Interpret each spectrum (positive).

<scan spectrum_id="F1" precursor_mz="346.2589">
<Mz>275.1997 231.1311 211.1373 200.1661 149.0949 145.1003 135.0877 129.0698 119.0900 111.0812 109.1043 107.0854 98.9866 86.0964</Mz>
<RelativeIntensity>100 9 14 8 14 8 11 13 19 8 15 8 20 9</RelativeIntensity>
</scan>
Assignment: Best ion formula, uncertain: C18H36NO5+. (p = 0.66). RT 18.7 min.
Structure candidates for C18H32O5 [M+NH4]+, most likely first: 0.10 13-F1t-PhytoP, CCCCCC(O)C=CC1C(O)CC(O)C1CCCCC(=O)O | 0.03 6(A)-F1t-PhytoP, CCCCCC1C(O)CC(O)C1C=CC(O)CCCCC(=O)O | 0.03 9-epi-9-F1t-PhytoP, CCC1C(O)CC(O)C1C=CC(O)CCCCCCCC(=O)O | 0.84 something else
Peak formulas, by exact mass: 107.0854 C8H11+ | 111.0812 C7H11O+ | 129.0698 C10H9+ | 145.1003 C11H13+ | 200.1661 C11H22NO2+ loss of C7H14O3 | 275.1997 C18H27O2+ loss of H9NO3

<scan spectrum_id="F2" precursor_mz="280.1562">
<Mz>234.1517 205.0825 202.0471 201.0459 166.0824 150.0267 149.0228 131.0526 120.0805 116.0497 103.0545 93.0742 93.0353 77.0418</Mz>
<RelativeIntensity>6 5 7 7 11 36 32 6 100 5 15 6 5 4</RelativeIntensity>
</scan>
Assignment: By mass alone: 120.0805 C8H10N+, 103.0545 C8H7+. RT 18.9 min.

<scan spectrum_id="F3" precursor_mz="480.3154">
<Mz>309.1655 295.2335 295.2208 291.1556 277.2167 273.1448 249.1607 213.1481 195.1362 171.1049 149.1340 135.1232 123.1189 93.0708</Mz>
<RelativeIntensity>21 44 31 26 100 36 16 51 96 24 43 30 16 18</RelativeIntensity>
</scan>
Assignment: Best ion formula, uncertain: C23H46NO9+. RT 18.8 min.

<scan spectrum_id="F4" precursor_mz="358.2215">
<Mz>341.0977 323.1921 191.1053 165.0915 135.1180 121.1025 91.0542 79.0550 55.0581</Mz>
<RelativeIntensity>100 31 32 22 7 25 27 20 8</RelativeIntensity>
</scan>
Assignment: By mass alone: 135.1180 C10H15+, 121.1025 C9H13+, 91.0542 C7H7+, 79.0550 C6H7+. RT 18.7 min.

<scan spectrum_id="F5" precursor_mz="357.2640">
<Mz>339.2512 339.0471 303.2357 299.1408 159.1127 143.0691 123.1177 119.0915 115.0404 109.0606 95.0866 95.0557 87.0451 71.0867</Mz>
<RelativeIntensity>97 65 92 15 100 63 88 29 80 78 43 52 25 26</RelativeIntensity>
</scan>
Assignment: By mass alone: 123.1177 C9H15+, 95.0866 C7H11+, 87.0451 C4H7O2+, 71.0867 C5H11+. RT 18.8 min.

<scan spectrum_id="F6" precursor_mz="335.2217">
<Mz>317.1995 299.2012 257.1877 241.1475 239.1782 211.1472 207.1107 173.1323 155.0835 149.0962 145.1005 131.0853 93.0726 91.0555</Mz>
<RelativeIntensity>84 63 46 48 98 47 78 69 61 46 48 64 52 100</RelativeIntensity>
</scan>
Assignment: Precursor loses 2 H2O to 299.2012. By mass alone: 173.1323 C13H17+, 131.0853 C10H11+, 91.0555 C7H7+. RT 18.7 min.

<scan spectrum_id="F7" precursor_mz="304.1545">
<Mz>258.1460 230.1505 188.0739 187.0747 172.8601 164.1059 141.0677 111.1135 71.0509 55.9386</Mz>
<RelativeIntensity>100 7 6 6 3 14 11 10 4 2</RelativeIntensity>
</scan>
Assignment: Best ion formula, uncertain: C17H22NO4+. RT 18.8 min.

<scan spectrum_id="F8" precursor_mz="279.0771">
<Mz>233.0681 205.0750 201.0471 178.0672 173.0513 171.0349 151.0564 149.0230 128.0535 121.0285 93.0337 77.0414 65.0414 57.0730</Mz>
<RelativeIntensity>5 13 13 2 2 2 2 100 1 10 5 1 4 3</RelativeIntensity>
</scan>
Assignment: Candidate ion formulas, none certain: C13H15N2O3S+ 0.39. RT 18.9 min.

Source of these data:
Source given for the study: vinegar
MS platform: Agilent 5977B,  TripleTOF5600
Material: commercial vinegar
Study: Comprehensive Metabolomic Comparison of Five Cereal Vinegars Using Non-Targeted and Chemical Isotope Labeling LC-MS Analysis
